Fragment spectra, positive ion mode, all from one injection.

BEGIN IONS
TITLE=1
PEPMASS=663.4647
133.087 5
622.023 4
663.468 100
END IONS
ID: C33H68NaO11+; most likely C33H68O11 as [M+Na]+. No structure assigned. This ion alone may not settle the call. Retention time: 8.1 min.
Fragment ions: 133.087 = C6H13O3+; 663.468 = precursor

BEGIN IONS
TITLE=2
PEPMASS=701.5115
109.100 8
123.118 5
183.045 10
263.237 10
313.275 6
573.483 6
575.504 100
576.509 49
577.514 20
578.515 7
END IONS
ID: Tentatively 1-palmitoyl-2-linoleoyl-glycero-3-phosphoethanol, CCCCCC=CCC=CCCCCCCCC(=O)OC(COC(=O)CCCCCCCCCCCCCCC)COP(=O)(O)OCC or a related isomer (C39H73O8P, [M+H]+). Retention time: 8.8 min.
Candidates for C39H73O8P [M+H]+, with the chance of each: 1-palmitoyl-2-linoleoyl-glycero-3-phosphoethanol, CCCCCC=CCC=CCCCCCCCC(=O)OC(COC(=O)CCCCCCCCCCCCCCC)COP(=O)(O)OCC 0.55; CCCCCC=CCC=CCCCCCCCC(=O)OCC(COP(=O)(O)OCC)OC(=O)CCCCCCCCCCCCCCC 0.13; CCCCCC=CCC=CCCCCCCCC(=O)OC(COC(=O)C(C)CCCCCCCCCCCCC)COP(=O)(O)OCC 0.03; other 0.29
Fragment ions: 183.045 = C12H7O2+; 263.237 = C18H31O+; 313.275 = C19H37O3+; 575.504 = C37H67O4+

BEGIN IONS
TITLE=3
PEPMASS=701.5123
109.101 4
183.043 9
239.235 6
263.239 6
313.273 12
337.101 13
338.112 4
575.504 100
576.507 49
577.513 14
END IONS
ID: Tentatively 1-palmitoyl-2-linoleoyl-glycero-3-phosphoethanol, CCCCCC=CCC=CCCCCCCCC(=O)OC(COC(=O)CCCCCCCCCCCCCCC)COP(=O)(O)OCC or a related isomer (C39H73O8P, [M+H]+). Retention time: 9.3 min.
Candidates for C39H73O8P [M+H]+, with the chance of each: 1-palmitoyl-2-linoleoyl-glycero-3-phosphoethanol, CCCCCC=CCC=CCCCCCCCC(=O)OC(COC(=O)CCCCCCCCCCCCCCC)COP(=O)(O)OCC 0.55; CCCCCC=CCC=CCCCCCCCC(=O)OCC(COP(=O)(O)OCC)OC(=O)CCCCCCCCCCCCCCC 0.13; CCCCCC=CCC=CCCCCCCCC(=O)OC(COC(=O)C(C)CCCCCCCCCCCCC)COP(=O)(O)OCC 0.03; other 0.29
Fragment ions: 109.101 = C8H13+; 183.043 = C12H7O2+; 313.273 = C19H37O3+; 575.504 = C37H67O4+

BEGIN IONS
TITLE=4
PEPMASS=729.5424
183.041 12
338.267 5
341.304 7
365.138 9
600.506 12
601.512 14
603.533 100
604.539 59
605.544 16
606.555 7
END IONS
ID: C41H78O8P+; most likely C41H77O8P as [M+H]+. No structure assigned. Retention time: 9.3 min.
Candidates for C41H77O8P [M+H]+, with the chance of each: CCCCCC=CCC=CCCCCCCCC(=O)OC(COC(=O)CCCCCCCCCCCCCCCCC)COP(=O)(O)OCC 0.30; other 0.70
Fragment ions: 183.041 = C5H12O5P+; 341.304 = C21H41O3+; 603.533 = C39H71O4+; 604.539 = C39H72O4+•

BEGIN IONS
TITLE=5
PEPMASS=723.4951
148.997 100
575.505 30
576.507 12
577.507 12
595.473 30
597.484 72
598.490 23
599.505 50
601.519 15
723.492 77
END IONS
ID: Tentatively 1-palmitoyl-2-linoleoyl-glycero-3-phosphoethanol, CCCCCC=CCC=CCCCCCCCC(=O)OC(COC(=O)CCCCCCCCCCCCCCC)COP(=O)(O)OCC or a related isomer (C39H73O8P, [M+Na]+). This ion alone may not settle the call. Retention time: 9.5 min.
Fragment ions: 148.997 = C2H7NaO4P+; 601.519 = C37H70NaO4+; 723.492 = precursor

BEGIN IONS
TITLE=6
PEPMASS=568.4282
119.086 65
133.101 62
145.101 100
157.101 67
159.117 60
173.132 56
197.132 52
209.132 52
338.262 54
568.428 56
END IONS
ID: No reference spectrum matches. Ranked ion formulas (unconfirmed): C36H59NO2P+ (score 0.09, explains 100%). Small ions: 173.132 C13H17+, 159.117 C12H15+, 157.101 C12H13+, 145.101 C11H13+, 133.101 C10H13+, 119.086 C9H11+. Retention time: 9.7 min.

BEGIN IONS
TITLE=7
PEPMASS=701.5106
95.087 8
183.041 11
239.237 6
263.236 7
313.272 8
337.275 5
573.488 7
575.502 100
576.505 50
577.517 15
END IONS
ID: Tentatively 1-palmitoyl-2-linoleoyl-glycero-3-phosphoethanol, CCCCCC=CCC=CCCCCCCCC(=O)OC(COC(=O)CCCCCCCCCCCCCCC)COP(=O)(O)OCC or a related isomer (C39H73O8P, [M+H]+). Retention time: 9.8 min.
Candidates for C39H73O8P [M+H]+, with the chance of each: 1-palmitoyl-2-linoleoyl-glycero-3-phosphoethanol, CCCCCC=CCC=CCCCCCCCC(=O)OC(COC(=O)CCCCCCCCCCCCCCC)COP(=O)(O)OCC 0.55; CCCCCC=CCC=CCCCCCCCC(=O)OCC(COP(=O)(O)OCC)OC(=O)CCCCCCCCCCCCCCC 0.13; CCCCCC=CCC=CCCCCCCCC(=O)OC(COC(=O)C(C)CCCCCCCCCCCCC)COP(=O)(O)OCC 0.03; other 0.29
Fragment ions: 183.041 = C5H12O5P+; 239.237 = C16H31O+; 263.236 = C18H31O+; 313.272 = C19H37O3+; 337.275 = C21H37O3+; 573.488 = C37H65O4+; 575.502 = C37H67O4+; 577.517 = C37H69O4+

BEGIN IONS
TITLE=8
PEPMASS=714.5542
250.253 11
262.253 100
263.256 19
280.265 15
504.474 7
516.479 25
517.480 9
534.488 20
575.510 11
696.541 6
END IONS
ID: A weak lead: HexCer 34:2;O3, C40H75NO9, [M+H]+. Retention time: 10.0 min.
Fragment ions: 250.253 = C17H32N+; 262.253 = C18H32N+; 280.265 = C18H34NO+; 504.474 = C33H62NO2+; 516.479 = C34H62NO2+; 534.488 = C34H64NO3+; 696.541 = C40H74NO8+

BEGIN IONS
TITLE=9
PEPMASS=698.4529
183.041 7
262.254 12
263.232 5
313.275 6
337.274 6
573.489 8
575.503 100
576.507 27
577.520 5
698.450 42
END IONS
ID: Tentative composition C41H65NO6P+. This ion alone may not settle the call. Retention time: 10.0 min.
Fragment ions: 183.041 = C5H12O5P+; 262.254 = C18H32N+; 313.275 = C19H37O3+; 337.274 = C21H37O3+; 575.503 = C40H65NO+•; 698.450 = precursor

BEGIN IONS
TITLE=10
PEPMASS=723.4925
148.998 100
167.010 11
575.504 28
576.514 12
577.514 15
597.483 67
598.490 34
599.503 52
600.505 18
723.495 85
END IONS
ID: Tentatively CCCCCC=CCC=CCCCCCCCC(=O)OCC(COP(=O)(O)OCC)OC(=O)CCCCCCCCCCCCCCC or a related isomer (C39H73O8P, [M+Na]+). Retention time: 10.1 min.
Candidates for C39H73O8P [M+Na]+, with the chance of each: 1-palmitoyl-2-linoleoyl-glycero-3-phosphoethanol, CCCCCC=CCC=CCCCCCCCC(=O)OC(COC(=O)CCCCCCCCCCCCCCC)COP(=O)(O)OCC 0.30; CCCCCC=CCC=CCCCCCCCC(=O)OCC(COP(=O)(O)OCC)OC(=O)CCCCCCCCCCCCCCC 0.20; CCCCCC=CCC=CCCCCCCCC(=O)OC(COC(=O)C(C)CCCCCCCCCCCCC)COP(=O)(O)OCC 0.04; other 0.46
Fragment ions: 148.998 = C2H7NaO4P+; 576.514 = C37H68O4+•; 598.490 = C37H67NaO4+•; 599.503 = C37H68NaO4+; 723.495 = precursor

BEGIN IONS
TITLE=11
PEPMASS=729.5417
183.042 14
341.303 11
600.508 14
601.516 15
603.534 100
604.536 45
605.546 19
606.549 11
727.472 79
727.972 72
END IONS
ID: Tentatively CCCCCC=CCC=CCCCCCCCC(=O)OC(COC(=O)CCCCCCCCCCCCCCCCC)COP(=O)(O)OCC or a related isomer (C41H77O8P, [M+H]+). Retention time: 10.1 min.
Candidates for C41H77O8P [M+H]+, with the chance of each: CCCCCC=CCC=CCCCCCCCC(=O)OC(COC(=O)CCCCCCCCCCCCCCCCC)COP(=O)(O)OCC 0.61; other 0.39
Fragment ions: 183.042 = C5H12O5P+; 341.303 = C21H41O3+; 600.508 = C39H68O4+•; 601.516 = C39H69O4+; 603.534 = C39H71O4+; 605.546 = C39H73O4+

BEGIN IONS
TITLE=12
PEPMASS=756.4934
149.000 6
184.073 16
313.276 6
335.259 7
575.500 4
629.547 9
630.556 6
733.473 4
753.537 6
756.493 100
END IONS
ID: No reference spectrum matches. Formula: undetermined. Retention time: 10.3 min.

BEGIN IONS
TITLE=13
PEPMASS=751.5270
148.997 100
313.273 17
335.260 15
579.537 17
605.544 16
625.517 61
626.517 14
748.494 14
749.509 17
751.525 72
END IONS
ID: Tentative composition C41H77NaO8P+. Retention time: 10.3 min.
Candidates for C41H77O8P [M+Na]+, with the chance of each: CCCCCC=CCC=CCCCCCCCC(=O)OC(COC(=O)CCCCCCCCCCCCCCCCC)COP(=O)(O)OCC 0.30; other 0.70
Fragment ions: 148.997 = C2H7NaO4P+; 313.273 = C19H37O3+; 335.260 = C21H35O3+; 579.537 = C37H71O4+; 751.525 = precursor

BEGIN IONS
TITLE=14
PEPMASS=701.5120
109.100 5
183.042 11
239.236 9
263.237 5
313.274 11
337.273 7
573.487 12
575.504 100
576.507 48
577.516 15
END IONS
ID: Tentatively 1-palmitoyl-2-linoleoyl-glycero-3-phosphoethanol, CCCCCC=CCC=CCCCCCCCC(=O)OC(COC(=O)CCCCCCCCCCCCCCC)COP(=O)(O)OCC or a related isomer (C39H73O8P, [M+H]+). Retention time: 10.4 min.
Candidates for C39H73O8P [M+H]+, with the chance of each: 1-palmitoyl-2-linoleoyl-glycero-3-phosphoethanol, CCCCCC=CCC=CCCCCCCCC(=O)OC(COC(=O)CCCCCCCCCCCCCCC)COP(=O)(O)OCC 0.55; CCCCCC=CCC=CCCCCCCCC(=O)OCC(COP(=O)(O)OCC)OC(=O)CCCCCCCCCCCCCCC 0.13; CCCCCC=CCC=CCCCCCCCC(=O)OC(COC(=O)C(C)CCCCCCCCCCCCC)COP(=O)(O)OCC 0.03; other 0.29
Fragment ions: 109.100 = C8H13+; 183.042 = C5H12O5P+; 239.236 = C16H31O+; 263.237 = C18H31O+; 313.274 = C19H37O3+; 337.273 = C21H37O3+; 573.487 = C37H65O4+; 575.504 = C37H67O4+; 577.516 = C37H69O4+

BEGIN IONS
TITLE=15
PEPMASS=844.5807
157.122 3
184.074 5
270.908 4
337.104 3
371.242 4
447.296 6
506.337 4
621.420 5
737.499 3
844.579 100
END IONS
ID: Tentative composition C49H83NO8P+. A better scan would help confirm this. Retention time: 10.6 min.
Fragment ions: 157.122 = C9H17O2+; 337.104 = C13H22O8P+; 506.337 = C29H49NO4P+; 844.579 = precursor

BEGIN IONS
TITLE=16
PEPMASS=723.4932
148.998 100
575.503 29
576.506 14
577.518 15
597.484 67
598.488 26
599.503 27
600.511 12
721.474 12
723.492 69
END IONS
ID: Tentatively CCCCCC=CCC=CCCCCCCCC(=O)OCC(COP(=O)(O)OCC)OC(=O)CCCCCCCCCCCCCCC or a related isomer (C39H73O8P, [M+Na]+). Retention time: 10.6 min.
Candidates for C39H73O8P [M+Na]+, with the chance of each: 1-palmitoyl-2-linoleoyl-glycero-3-phosphoethanol, CCCCCC=CCC=CCCCCCCCC(=O)OC(COC(=O)CCCCCCCCCCCCCCC)COP(=O)(O)OCC 0.30; CCCCCC=CCC=CCCCCCCCC(=O)OCC(COP(=O)(O)OCC)OC(=O)CCCCCCCCCCCCCCC 0.20; CCCCCC=CCC=CCCCCCCCC(=O)OC(COC(=O)C(C)CCCCCCCCCCCCC)COP(=O)(O)OCC 0.04; other 0.46
Fragment ions: 148.998 = C2H7NaO4P+; 599.503 = C37H68NaO4+; 723.492 = precursor

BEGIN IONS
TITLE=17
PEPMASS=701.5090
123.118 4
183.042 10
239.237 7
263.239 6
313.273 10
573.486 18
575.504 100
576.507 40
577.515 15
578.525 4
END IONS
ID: Tentatively 1-palmitoyl-2-linoleoyl-glycero-3-phosphoethanol, CCCCCC=CCC=CCCCCCCCC(=O)OC(COC(=O)CCCCCCCCCCCCCCC)COP(=O)(O)OCC or a related isomer (C39H73O8P, [M+H]+). Retention time: 10.9 min.
Candidates for C39H73O8P [M+H]+, with the chance of each: 1-palmitoyl-2-linoleoyl-glycero-3-phosphoethanol, CCCCCC=CCC=CCCCCCCCC(=O)OC(COC(=O)CCCCCCCCCCCCCCC)COP(=O)(O)OCC 0.55; CCCCCC=CCC=CCCCCCCCC(=O)OCC(COP(=O)(O)OCC)OC(=O)CCCCCCCCCCCCCCC 0.13; CCCCCC=CCC=CCCCCCCCC(=O)OC(COC(=O)C(C)CCCCCCCCCCCCC)COP(=O)(O)OCC 0.03; other 0.29
Fragment ions: 183.042 = C5H12O5P+; 239.237 = C16H31O+; 313.273 = C19H37O3+; 573.486 = C37H65O4+; 575.504 = C37H67O4+; 577.515 = C37H69O4+

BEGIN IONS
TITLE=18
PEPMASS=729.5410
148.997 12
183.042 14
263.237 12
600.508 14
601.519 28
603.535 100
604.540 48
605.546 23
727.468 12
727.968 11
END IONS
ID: Tentatively CCCCCC=CCC=CCCCCCCCC(=O)OC(COC(=O)CCCCCCCCCCCCCCCCC)COP(=O)(O)OCC or a related isomer (C41H77O8P, [M+H]+). Retention time: 10.9 min.
Candidates for C41H77O8P [M+H]+, with the chance of each: CCCCCC=CCC=CCCCCCCCC(=O)OC(COC(=O)CCCCCCCCCCCCCCCCC)COP(=O)(O)OCC 0.63; other 0.37
Fragment ions: 183.042 = C5H12O5P+; 263.237 = C18H31O+; 600.508 = C39H68O4+•; 601.519 = C39H69O4+; 603.535 = C39H71O4+

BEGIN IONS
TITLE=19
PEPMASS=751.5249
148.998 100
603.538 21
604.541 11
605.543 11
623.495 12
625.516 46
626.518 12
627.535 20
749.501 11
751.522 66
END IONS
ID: C41H77NaO8P+; most likely C41H77O8P as [M+Na]+. No structure assigned. Retention time: 11.0 min.
Candidates for C41H77O8P [M+Na]+, with the chance of each: CCCCCCCCC=CCCCCCCCC(=O)OCC(COP(=O)(O)OCC)OC(=O)CCCCCCCC=CCCCCCCCC 0.30; CCCCCCCCC=CCCCCCCCC(=O)OCC(COP(=O)(OC)OC)OC(=O)CCCCCCCC=CCCCCCCCC 0.07; other 0.63
Fragment ions: 148.998 = C2H7NaO4P+; 603.538 = C39H71O4+; 627.535 = C39H72NaO4+; 751.522 = precursor

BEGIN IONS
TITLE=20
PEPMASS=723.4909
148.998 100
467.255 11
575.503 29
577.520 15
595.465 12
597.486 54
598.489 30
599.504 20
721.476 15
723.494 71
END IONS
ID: Tentatively CCCCCC=CCC=CCCCCCCCC(=O)OCC(COP(=O)(O)OCC)OC(=O)CCCCCCCCCCCCCCC or a related isomer (C39H73O8P, [M+Na]+). Retention time: 11.1 min.
Candidates for C39H73O8P [M+Na]+, with the chance of each: 1-palmitoyl-2-linoleoyl-glycero-3-phosphoethanol, CCCCCC=CCC=CCCCCCCCC(=O)OC(COC(=O)CCCCCCCCCCCCCCC)COP(=O)(O)OCC 0.30; CCCCCC=CCC=CCCCCCCCC(=O)OCC(COP(=O)(O)OCC)OC(=O)CCCCCCCCCCCCCCC 0.20; CCCCCC=CCC=CCCCCCCCC(=O)OC(COC(=O)C(C)CCCCCCCCCCCCC)COP(=O)(O)OCC 0.04; other 0.46
Fragment ions: 148.998 = C2H7NaO4P+; 467.255 = C23H41NaO6P+; 599.504 = C37H68NaO4+; 723.494 = precursor

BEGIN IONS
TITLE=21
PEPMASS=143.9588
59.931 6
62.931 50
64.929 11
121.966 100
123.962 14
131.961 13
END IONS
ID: Likely inorganic or metal-containing ion. Retention time: 11.6 min.

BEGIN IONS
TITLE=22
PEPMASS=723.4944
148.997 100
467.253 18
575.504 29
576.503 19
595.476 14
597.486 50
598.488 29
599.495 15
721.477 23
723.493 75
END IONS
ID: Tentatively CCCCCC=CCC=CCCCCCCCC(=O)OCC(COP(=O)(O)OCC)OC(=O)CCCCCCCCCCCCCCC or a related isomer (C39H73O8P, [M+Na]+). Retention time: 11.7 min.
Candidates for C39H73O8P [M+Na]+, with the chance of each: 1-palmitoyl-2-linoleoyl-glycero-3-phosphoethanol, CCCCCC=CCC=CCCCCCCCC(=O)OC(COC(=O)CCCCCCCCCCCCCCC)COP(=O)(O)OCC 0.30; CCCCCC=CCC=CCCCCCCCC(=O)OCC(COP(=O)(O)OCC)OC(=O)CCCCCCCCCCCCCCC 0.20; CCCCCC=CCC=CCCCCCCCC(=O)OC(COC(=O)C(C)CCCCCCCCCCCCC)COP(=O)(O)OCC 0.04; other 0.46
Fragment ions: 148.997 = C2H7NaO4P+; 467.253 = C23H41NaO6P+; 723.493 = precursor

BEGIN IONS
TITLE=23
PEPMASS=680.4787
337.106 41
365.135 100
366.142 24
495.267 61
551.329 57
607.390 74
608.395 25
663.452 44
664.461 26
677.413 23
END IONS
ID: Tentative composition C42H67NO4P+. A better scan would help confirm this. Retention time: 11.9 min.
Fragment ions: 495.267 = C30H40O4P+; 551.329 = C34H48O4P+; 607.390 = C38H56O4P+; 663.452 = C42H64O4P+; 664.461 = C42H65O4P+•

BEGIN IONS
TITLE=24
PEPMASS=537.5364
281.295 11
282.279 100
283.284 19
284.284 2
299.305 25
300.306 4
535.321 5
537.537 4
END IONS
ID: Tentatively N-[2-(hexadecanoylamino)ethyl]hexadecanamide, CCCCCCCCCCCCCCCC(=O)NCCNC(=O)CCCCCCCCCCCCCCC or a related isomer (C34H68N2O2, [M+H]+). Likely class: Fatty Acyls. Retention time: 11.9 min.
Candidates for C34H68N2O2 [M+H]+, with the chance of each: N-[2-(hexadecanoylamino)ethyl]hexadecanamide, CCCCCCCCCCCCCCCC(=O)NCCNC(=O)CCCCCCCCCCCCCCC 0.68; other 0.32
Fragment ions: 281.295 = C18H37N2+; 282.279 = C18H36NO+; 299.305 = C18H39N2O+; 537.537 = precursor

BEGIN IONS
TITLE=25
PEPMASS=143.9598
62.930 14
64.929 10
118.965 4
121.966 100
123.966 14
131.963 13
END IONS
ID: Likely inorganic or metal-containing ion. Retention time: 12.1 min.

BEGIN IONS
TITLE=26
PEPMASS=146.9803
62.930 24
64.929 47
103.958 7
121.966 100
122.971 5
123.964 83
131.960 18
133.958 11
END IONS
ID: Likely inorganic or metal-containing ion. Retention time: 12.2 min.

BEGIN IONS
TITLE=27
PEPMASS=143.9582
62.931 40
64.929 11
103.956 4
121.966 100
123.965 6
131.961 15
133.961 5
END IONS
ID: Likely inorganic or metal-containing ion. Retention time: 12.6 min.

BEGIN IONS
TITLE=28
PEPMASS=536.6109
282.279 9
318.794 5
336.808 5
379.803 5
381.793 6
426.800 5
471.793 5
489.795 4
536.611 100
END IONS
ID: Likely inorganic or metal-containing ion. Retention time: 13.0 min.

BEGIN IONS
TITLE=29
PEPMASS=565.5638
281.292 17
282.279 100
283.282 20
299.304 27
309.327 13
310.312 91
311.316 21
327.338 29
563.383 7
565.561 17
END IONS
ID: Tentatively N-[2-(hexadecanoylamino)ethyl]octadecanamide, CCCCCCCCCCCCCCCCCC(=O)NCCNC(=O)CCCCCCCCCCCCCCC or a related isomer (C36H72N2O2, [M+H]+). Likely class: Fatty Acyls. Retention time: 13.1 min.
Candidates for C36H72N2O2 [M+H]+, with the chance of each: N-[2-(hexadecanoylamino)ethyl]octadecanamide, CCCCCCCCCCCCCCCCCC(=O)NCCNC(=O)CCCCCCCCCCCCCCC 0.64; other 0.36
Fragment ions: 282.279 = C18H36NO+; 299.304 = C18H39N2O+; 309.327 = C20H41N2+; 310.312 = C20H40NO+; 327.338 = C20H43N2O+; 565.561 = precursor

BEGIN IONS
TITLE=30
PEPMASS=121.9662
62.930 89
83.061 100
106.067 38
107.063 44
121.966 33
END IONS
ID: Likely inorganic or metal-containing ion. A better scan would help confirm this. Retention time: 13.1 min.

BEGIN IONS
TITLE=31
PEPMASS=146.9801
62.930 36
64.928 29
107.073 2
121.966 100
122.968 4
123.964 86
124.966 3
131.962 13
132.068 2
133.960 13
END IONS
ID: Likely inorganic or metal-containing ion. Retention time: 13.1 min.

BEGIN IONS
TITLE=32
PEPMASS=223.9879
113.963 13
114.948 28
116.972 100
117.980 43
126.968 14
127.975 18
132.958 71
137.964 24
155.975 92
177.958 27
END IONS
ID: Likely inorganic or metal-containing ion. Retention time: 13.2 min.

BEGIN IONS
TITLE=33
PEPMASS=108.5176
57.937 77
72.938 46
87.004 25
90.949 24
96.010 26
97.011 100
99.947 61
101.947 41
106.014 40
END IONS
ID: Likely inorganic or metal-containing ion. A better scan would help confirm this. Retention time: 13.2 min.

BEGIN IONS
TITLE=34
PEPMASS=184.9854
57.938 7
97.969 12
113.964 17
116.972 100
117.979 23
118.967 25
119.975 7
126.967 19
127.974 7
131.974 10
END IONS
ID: Likely inorganic or metal-containing ion. Retention time: 13.2 min.

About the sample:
Source given for the study: food metagenome
MS platform: maXis
Study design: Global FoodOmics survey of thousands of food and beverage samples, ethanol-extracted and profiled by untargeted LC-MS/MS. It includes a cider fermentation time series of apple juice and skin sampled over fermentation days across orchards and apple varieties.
Sample: method: C18 reverse phase, positive ESI, maXis Impact HD; extract: ethanol-water; material: food
Title: GFOP - Food - Plate1-26;28
Keywords: Food, Global FoodOmics, GFOP, Beverage
